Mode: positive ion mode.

spec = Spectrum(spectrumId=1, precMz=327.2000, charge="1+", mzs=np.array([73.0286, 81.0700, 87.0441, 89.0596, 93.0699, 95.0854, 107.0853, 109.1012, 121.1012, 123.0439, 133.0857, 135.1168, 149.1324, 163.0752, 163.1484, 171.0143, 177.1119, 191.1790, 195.1373, 237.0970, 283.1740, 303.1790]), intensities=np.array([19, 65, 9, 100, 11, 24, 14, 25, 21, 89, 51, 12, 25, 24, 15, 13, 11, 10, 10, 11, 9, 11]), ann=["C3H5O2+", "C6H9+", "C4H7O2+", "C4H9O2+", "C7H9+", "C7H11+", "C8H11+", "C8H13+", "C9H13+", "C7H7O2+", "C6H13O3+ (loss of C8H18O5)", "C10H15+ (loss of C4H16O8)", "C11H17+ (loss of C3H14O8)", "C10H11O2+ (loss of C4H20O6)", "C12H19+ (loss of C2H12O8)", "C3H7O8+ (loss of C11H24)", "C8H17O4+ (loss of C6H14O4)", "", "C12H19O2+ (loss of C2H12O6)", "", "C12H27O7+ (loss of C2H4O)", ""])
Tentatively heptaethylene glycol, OCCOCCOCCOCCOCCOCCOCCO (C14H30O8, [M+H]+). RT = 4.6 min.
Possible structures for C14H30O8 [M+H]+ (probability): heptaethylene glycol, OCCOCCOCCOCCOCCOCCOCCO, p=58%; not listed, p=42%

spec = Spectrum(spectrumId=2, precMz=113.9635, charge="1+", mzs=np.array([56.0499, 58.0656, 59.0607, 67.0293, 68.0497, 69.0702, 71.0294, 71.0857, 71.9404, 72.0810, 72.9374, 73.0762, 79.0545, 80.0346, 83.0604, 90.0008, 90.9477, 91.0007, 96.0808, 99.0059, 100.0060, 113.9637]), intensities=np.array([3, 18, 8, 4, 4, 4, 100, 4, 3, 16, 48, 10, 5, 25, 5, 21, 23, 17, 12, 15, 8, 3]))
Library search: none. Formula: undetermined. RT = 4.7 min

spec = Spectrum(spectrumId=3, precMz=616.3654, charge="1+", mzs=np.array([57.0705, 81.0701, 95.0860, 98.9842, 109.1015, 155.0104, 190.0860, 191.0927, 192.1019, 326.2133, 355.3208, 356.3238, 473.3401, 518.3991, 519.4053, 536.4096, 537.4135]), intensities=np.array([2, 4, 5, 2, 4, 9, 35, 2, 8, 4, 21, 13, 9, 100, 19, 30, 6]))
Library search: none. Formula: undetermined. Neutral losses: SO3 to 536.4096. Small ions: 95.0860 C7H11+. RT = 4.7 min

spec = Spectrum(spectrumId=4, precMz=442.2948, charge="1+", mzs=np.array([57.0704, 69.0702, 71.0857, 73.0286, 73.0651, 75.0443, 80.0545, 83.0858, 85.1012, 87.0439, 89.0597, 95.0855, 97.1012, 102.0675, 112.9997, 133.0860, 135.0804, 136.0839, 169.0263, 175.0758, 177.1123, 187.0369]), intensities=np.array([17, 3, 14, 28, 2, 8, 6, 5, 9, 5, 57, 3, 5, 3, 35, 32, 100, 5, 10, 3, 8, 3]), ann=["C4H9+", "", "C5H11+", "C3H5O2+", "", "C3H7O2+", "", "C6H11+", "C6H13+", "C4H7O2+", "", "", "C7H13+", "", "", "", "C9H11O+", "", "", "", "", ""])
Tentative composition C27H40NO4+. RT = 4.8 min

spec = Spectrum(spectrumId=5, precMz=269.2469, charge="1+", mzs=np.array([69.0702, 73.0289, 81.0702, 83.0856, 85.0653, 95.0852, 97.1015, 107.0858, 109.1012, 111.1172, 121.1015, 123.1166, 127.1123, 135.1171, 137.1325, 149.1332, 151.1487, 163.1487, 177.1645, 191.1805, 233.2279, 269.2476]), intensities=np.array([59, 18, 19, 42, 9, 40, 18, 9, 100, 23, 20, 78, 22, 19, 32, 19, 9, 20, 9, 23, 19, 17]), ann=["C5H9+", "C3H5O2+ (loss of C14H28)", "C6H9+ (loss of C11H24O2)", "C6H11+ (loss of C11H22O2)", "C5H9O+ (loss of C12H24O)", "C7H11+ (loss of C10H22O2)", "C7H13+ (loss of C10H20O2)", "C8H11+ (loss of C9H22O2)", "C8H13+ (loss of C9H20O2)", "C8H15+ (loss of C9H18O2)", "C9H13+ (loss of C8H20O2)", "C9H15+ (loss of C8H18O2)", "C8H15O+ (loss of C9H18O)", "C10H15+ (loss of C7H18O2)", "C10H17+ (loss of C7H16O2)", "", "C11H19+ (loss of C6H14O2)", "", "", "", "", "C17H33O2+ (precursor)"])
C17H33O2+; most likely C17H32O2 as [M+H]+. No structure assigned. RT = 4.6 min.
Possible structures for C17H32O2 [M+H]+ (probability): CC(O)CC1C(C)(O)CCC2C(C)(C)CCCC21C, p=16%; not listed, p=84%

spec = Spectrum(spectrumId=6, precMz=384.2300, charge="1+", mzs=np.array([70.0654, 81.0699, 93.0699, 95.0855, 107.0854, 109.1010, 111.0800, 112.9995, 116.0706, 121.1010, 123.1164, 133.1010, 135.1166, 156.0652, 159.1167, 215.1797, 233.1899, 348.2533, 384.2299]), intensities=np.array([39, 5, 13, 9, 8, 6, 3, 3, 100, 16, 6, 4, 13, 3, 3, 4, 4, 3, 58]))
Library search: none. Formula candidates: C20H35NO4P+ 0.09. Small ions: 135.1166 C10H15+, 123.1164 C9H15+, 121.1010 C9H13+, 116.0706 C5H10NO2+, 109.1010 C8H13+, 107.0854 C8H11+, 95.0855 C7H11+, 93.0699 C7H9+, 70.0654 C4H8N+. Commonly read as 70.0654 (proline immonium), though other structures fit. RT = 4.7 min

spec = Spectrum(spectrumId=7, precMz=566.3502, charge="1+", mzs=np.array([81.0699, 95.0854, 97.1011, 107.0854, 109.1011, 121.1011, 123.0439, 123.1167, 135.1167, 137.0596, 137.1324, 149.0597, 149.1324, 163.0753, 163.1481, 177.0909, 177.1637, 191.1792, 205.1950, 231.1378, 259.1688, 451.3568]), intensities=np.array([17, 37, 8, 12, 42, 14, 100, 26, 18, 18, 11, 21, 44, 28, 90, 15, 14, 50, 17, 8, 8, 48]), ann=["C6H9+", "C7H11+", "C7H13+", "C8H11+", "C8H13+", "C9H13+", "C7H7O2+", "C9H15+", "C10H15+", "C8H9O2+", "C10H17+", "C9H9O2+", "C11H17+", "C10H11O2+", "C12H19+", "C11H13O2+", "C13H21+", "C14H23+", "C15H25+", "C15H19O2+", "C17H23O2+", ""])
C31H52NO6S+; most likely C31H48O6S as [M+NH4]+. No structure assigned. This ion alone may not settle the call. RT = 4.6 min

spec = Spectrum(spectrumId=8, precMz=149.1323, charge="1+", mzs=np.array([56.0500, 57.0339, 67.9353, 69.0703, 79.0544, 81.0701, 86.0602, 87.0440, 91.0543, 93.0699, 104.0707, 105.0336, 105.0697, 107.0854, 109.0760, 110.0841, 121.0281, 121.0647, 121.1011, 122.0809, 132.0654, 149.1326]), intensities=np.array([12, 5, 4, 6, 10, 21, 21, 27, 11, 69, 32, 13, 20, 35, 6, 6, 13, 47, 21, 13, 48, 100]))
Composition C11H17+; not identified further. RT = 4.7 min

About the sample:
Source given for the study: environmental samples
MS platform: Q Exactive
Preparation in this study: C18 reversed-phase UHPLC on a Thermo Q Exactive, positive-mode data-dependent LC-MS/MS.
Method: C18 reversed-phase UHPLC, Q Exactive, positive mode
Study: EMP 500 Metabolomics
